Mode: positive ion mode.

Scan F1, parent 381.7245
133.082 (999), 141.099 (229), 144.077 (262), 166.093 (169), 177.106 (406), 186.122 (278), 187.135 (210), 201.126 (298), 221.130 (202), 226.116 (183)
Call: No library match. Formula: undetermined. Fragments with one fitting formula: 144.077 C5H10N3O2+. Observed at 3.6 min.

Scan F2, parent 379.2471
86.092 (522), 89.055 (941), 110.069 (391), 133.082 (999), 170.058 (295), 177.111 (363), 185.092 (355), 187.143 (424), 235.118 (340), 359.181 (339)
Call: Tentative composition C22H35O5+. Much of the strong signal is not assigned to this ion. Observed at 3.6 min.

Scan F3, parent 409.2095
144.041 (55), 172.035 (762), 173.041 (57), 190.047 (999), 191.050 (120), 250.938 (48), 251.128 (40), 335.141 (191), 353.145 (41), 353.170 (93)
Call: Tentative composition C24H29N2O4+. This scan alone may not settle the call. Much of the strong signal is not assigned to this ion. Observed at 5.6 min.

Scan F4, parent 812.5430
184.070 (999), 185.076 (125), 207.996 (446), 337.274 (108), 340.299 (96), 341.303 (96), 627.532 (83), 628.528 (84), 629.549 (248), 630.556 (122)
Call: Ion formula C44H79NO10P+; adduct and structure open. Observed at 7.1 min.

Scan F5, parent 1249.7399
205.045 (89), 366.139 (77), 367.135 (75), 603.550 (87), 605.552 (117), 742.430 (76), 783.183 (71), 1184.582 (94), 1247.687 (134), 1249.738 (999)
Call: Tentative composition C60H110N2NaO23+. This ion alone may not settle the call. Observed at 7.7 min.

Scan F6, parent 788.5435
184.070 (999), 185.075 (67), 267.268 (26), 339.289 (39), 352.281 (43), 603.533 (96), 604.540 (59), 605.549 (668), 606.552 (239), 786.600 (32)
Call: Ion formula C42H79NO10P+; adduct and structure open. Observed at 8.5 min.

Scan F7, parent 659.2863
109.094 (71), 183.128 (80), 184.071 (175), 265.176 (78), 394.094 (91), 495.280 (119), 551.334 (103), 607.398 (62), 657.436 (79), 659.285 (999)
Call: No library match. Ranked ion formulas (unconfirmed): C34H42F3N4O4S+, score 0.09. Observed at 8.7 min.

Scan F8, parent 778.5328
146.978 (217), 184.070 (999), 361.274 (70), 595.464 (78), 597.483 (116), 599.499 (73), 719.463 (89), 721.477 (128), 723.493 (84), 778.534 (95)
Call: Ion formula C44H77NO8P+; adduct and structure open. Observed at 9.0 min.

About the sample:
Organism: Homo sapiens
Instrument: maXis
Study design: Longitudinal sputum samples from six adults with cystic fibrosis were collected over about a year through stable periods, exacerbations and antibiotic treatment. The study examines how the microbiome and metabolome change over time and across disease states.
This injection: material: sputum; method: Bruker maXis Impact II, C18 reversed-phase LC-MS/MS; clinical group: cystic fibrosis; extract: ethyl acetate and methanol
Project: Longitudinal CF Sputum Samples
